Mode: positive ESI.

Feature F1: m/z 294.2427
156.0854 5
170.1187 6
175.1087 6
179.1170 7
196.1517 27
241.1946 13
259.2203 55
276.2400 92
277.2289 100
Composition C18H32NO2+; not identified further. A better scan would help confirm this. Some main peaks are unassigned, so the spectrum may be mixed. Observed at 673 s.

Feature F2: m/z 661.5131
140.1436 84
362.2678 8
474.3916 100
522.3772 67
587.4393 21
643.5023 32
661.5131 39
Neutral losses: H2O to 643.5023. By mass alone: 140.1436 C9H18N+. Tentative formulas, best first: C37H70N2NaO6+, score 0.17. Observed at 675 s.

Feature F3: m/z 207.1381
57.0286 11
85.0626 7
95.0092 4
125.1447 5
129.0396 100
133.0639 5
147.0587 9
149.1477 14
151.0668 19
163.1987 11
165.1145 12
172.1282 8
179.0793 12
Composition C13H19O2+; not identified further. A better scan would help confirm this. Some main peaks are unassigned, so the spectrum may be mixed. Observed at 678 s.

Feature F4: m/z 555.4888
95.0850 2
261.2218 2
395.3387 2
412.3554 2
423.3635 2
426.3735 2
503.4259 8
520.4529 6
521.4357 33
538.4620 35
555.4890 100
[M+H]+ of C36H62N2O2; a weak lead is N-[2-(5-hydroxy-1H-indol-3-yl)ethyl]hexacosanamide, CCCCCCCCCCCCCCCCCCCCCCCCCC(=O)NCCc1c[nH]c2ccc(O)cc12 or something close to it. A better scan would help confirm this. Confidence 0.50. Observed at 682 s.
Ranked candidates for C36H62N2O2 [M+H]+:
- N-[2-(5-hydroxy-1H-indol-3-yl)ethyl]hexacosanamide, CCCCCCCCCCCCCCCCCCCCCCCCCC(=O)NCCc1c[nH]c2ccc(O)cc12 (0.31)
- none of these (0.69)
Annotated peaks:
- 95.0850 = C7H11+
- 261.2218 = C18H29O+
- 423.3635 = C30H47O+ (loss of C6H16N2O)
- 426.3735 = C29H48NO+ (loss of C7H15NO)
- 520.4529 = C36H58NO+ (loss of H2O + NH3)
- 538.4620 = C36H60NO2+ (loss of NH3)
- 555.4890 = C36H63N2O2+ precursor

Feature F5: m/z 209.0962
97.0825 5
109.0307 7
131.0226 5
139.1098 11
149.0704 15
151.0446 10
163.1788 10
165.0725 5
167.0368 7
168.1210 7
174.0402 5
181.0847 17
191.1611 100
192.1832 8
Composition C15H13O+; not identified further. A better scan would help confirm this. Some main peaks are unassigned, so the spectrum may be mixed. Observed at 685 s.

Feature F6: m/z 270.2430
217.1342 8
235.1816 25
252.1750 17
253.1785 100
Best ion formula, uncertain: C16H32NO2+. Some main peaks are unassigned, so the spectrum may be mixed. Observed at 698 s.

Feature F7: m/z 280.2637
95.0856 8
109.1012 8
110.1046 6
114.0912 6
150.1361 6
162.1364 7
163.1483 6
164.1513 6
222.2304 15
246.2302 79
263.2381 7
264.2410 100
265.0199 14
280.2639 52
Composition C18H34NO+; not identified further. A better scan would help confirm this. Some main peaks are unassigned, so the spectrum may be mixed. Observed at 722 s.

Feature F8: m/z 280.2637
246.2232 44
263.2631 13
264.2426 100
Composition C18H34NO+; not identified further. A better scan would help confirm this. Observed at 723 s.

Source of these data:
Organism or sample type: Homo sapiens
Acquired on: LTQ Orbitrap Velos
Sample metadata: treatment: mock infection; method: lipidomics, positive mode; time: 7 hours; material: Calu-3 2B4 cells
Title: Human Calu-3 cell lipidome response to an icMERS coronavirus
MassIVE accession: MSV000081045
